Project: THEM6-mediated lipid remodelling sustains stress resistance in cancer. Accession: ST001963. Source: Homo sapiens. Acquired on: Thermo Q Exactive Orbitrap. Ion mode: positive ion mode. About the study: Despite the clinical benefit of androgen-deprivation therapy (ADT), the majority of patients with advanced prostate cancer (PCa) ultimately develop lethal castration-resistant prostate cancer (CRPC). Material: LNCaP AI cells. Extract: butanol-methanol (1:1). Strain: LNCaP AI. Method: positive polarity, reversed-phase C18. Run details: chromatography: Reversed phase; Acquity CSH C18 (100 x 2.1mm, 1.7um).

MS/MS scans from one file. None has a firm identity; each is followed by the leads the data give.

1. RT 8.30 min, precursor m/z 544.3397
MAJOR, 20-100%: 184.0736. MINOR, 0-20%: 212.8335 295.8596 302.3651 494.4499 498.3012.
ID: Tentatively the lipid LPC 20:4 (C28H50NO7P, [M+H]+). Confidence 0.59.
Peak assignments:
  m/z 184.0736 C5H15NO4P+

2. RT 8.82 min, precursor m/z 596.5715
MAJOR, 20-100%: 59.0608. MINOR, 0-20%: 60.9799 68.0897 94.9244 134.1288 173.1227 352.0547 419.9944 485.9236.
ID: Fragments with one fitting formula: 134.1288 C5H16N3O+, 59.0608 C2H7N2+.

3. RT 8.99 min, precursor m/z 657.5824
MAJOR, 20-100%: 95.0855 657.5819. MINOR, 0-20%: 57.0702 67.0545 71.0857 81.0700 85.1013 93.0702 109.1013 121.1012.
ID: Best ion formula, uncertain: C43H77O4+.
Peak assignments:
  m/z 657.5819 C43H77O4+ precursor
  m/z 121.1012 C9H13+
  m/z 109.1013 C8H13+
  m/z 95.0855 C7H11+
  m/z 93.0702 C7H9+
  m/z 85.1013 C6H13+
  m/z 81.0700 C6H9+
  m/z 71.0857 C5H11+
  m/z 67.0545 C5H7+
  m/z 57.0702 C4H9+

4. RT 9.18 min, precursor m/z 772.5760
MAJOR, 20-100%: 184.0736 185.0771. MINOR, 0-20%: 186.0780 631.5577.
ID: The ion is C43H81NO8P+. Class: Glycerophospholipids. The selected precursor is its M+2 isotope peak. Confidence 0.95.

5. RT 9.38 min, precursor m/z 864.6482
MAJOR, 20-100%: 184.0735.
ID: Ion C50H91NO8P+, likely [M+H]+ of C50H90NO8P; structure open. Confidence 0.87.
Peak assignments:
  m/z 184.0735 C5H15NO4P+

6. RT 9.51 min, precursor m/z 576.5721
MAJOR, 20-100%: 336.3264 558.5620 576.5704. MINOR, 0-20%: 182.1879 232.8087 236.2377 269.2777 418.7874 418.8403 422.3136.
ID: Ranked ion formulas (unconfirmed): C38H74NO2+ (45% of fragment height). Assuming C38H74NO2+: fragment formulas: 558.5620 C38H72NO+, 336.3264 C22H42NO+, 236.2377 C16H30N+. Mass differences fit H2O to 558.5620.

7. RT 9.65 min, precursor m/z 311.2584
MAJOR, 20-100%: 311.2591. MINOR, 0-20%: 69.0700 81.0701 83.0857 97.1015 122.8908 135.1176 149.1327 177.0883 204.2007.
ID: Ion C19H35O3+, likely [M+H]+ of C19H34O3; structure open. Confidence 0.82.
Peak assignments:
  m/z 311.2591 C19H35O3+ precursor
  m/z 149.1327 C11H17+
  m/z 135.1176 C10H15+
  m/z 97.1015 C7H13+
  m/z 83.0857 C6H11+
  m/z 81.0701 C6H9+
  m/z 69.0700 C5H9+
Ranked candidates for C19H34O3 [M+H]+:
  S-Methoprene, COC(C)(C)CCCC(C)CC=CC(C)=CC(=O)OC(C)C: 0.33
  something else: 0.67

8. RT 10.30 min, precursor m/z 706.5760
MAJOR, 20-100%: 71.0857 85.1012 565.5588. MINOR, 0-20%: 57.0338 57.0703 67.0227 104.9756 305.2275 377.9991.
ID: The ion is C39H81NO7P+.

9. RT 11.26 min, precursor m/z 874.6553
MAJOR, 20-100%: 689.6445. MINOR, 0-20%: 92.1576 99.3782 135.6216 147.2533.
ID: The ion is C48H93NO10P+. A better scan would help confirm this. Confidence 0.94.
Peak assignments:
  m/z 689.6445 C45H85O4+

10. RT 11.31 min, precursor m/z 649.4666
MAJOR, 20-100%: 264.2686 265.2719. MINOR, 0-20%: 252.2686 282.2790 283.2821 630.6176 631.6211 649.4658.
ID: Best ion formula, uncertain: C42H64O3P+. The selected precursor is its M+2 isotope peak.

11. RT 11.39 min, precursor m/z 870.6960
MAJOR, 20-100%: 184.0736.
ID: Ion C50H97NO8P+, likely [M+H]+ of C50H96NO8P; structure open. Confidence 0.92.
Peak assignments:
  m/z 184.0736 C5H15NO4P+

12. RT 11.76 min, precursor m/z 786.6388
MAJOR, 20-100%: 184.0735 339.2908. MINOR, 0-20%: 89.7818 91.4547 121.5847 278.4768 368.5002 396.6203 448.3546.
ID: Ion C45H89NO7P+, likely [M+H]+ of C45H88NO7P; structure open. Confidence 1.00.
Peak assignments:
  m/z 448.3546 C24H51NO4P+
  m/z 339.2908 C21H39O3+
  m/z 184.0735 C5H15NO4P+

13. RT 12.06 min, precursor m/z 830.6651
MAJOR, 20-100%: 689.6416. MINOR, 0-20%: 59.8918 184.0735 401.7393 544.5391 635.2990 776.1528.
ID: The ion is C47H93NO8P+.

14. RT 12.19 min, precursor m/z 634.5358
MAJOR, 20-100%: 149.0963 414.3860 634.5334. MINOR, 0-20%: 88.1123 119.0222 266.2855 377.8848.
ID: Fragments with one fitting formula: 149.0963 C10H13O+, 88.1123 C5H14N+.

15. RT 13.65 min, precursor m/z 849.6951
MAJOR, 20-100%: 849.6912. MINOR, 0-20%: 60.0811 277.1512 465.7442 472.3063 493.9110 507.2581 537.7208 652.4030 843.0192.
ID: Best ion formula, uncertain: C53H94NaO6+. Another ion of the same compound would help confirm this. Some main peaks are unassigned, so the spectrum may be mixed.

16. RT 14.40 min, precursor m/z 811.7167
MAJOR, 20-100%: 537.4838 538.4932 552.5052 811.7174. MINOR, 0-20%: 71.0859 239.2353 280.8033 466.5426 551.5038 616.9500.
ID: Best ion formula, uncertain: C51H96NaO5+. Another ion of the same compound would help confirm this.

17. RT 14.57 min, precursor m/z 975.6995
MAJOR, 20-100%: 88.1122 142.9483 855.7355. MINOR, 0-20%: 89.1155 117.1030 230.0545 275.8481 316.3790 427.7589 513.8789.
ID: Fragments with one fitting formula: 117.1030 C5H13N2O+, 88.1122 C5H14N+.

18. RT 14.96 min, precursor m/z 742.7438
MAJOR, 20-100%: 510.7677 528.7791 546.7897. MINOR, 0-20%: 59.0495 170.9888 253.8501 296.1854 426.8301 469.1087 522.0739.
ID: Fragments with one fitting formula: 59.0495 C3H7O+.

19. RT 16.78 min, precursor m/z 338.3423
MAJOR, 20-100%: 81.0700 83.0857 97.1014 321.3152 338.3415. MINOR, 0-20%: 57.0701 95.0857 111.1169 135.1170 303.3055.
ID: The ion is C22H44NO+. A better scan would help confirm this. Confidence 0.98.
Peak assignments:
  m/z 338.3415 C22H44NO+ precursor
  m/z 321.3152 C22H41O+ (loss of NH3)
  m/z 303.3055 C22H39+ (loss of H2O + NH3)
  m/z 135.1170 C10H15+
  m/z 111.1169 C8H15+
  m/z 97.1014 C7H13+
  m/z 95.0857 C7H11+
  m/z 83.0857 C6H11+
  m/z 81.0700 C6H9+
  m/z 57.0701 C4H9+
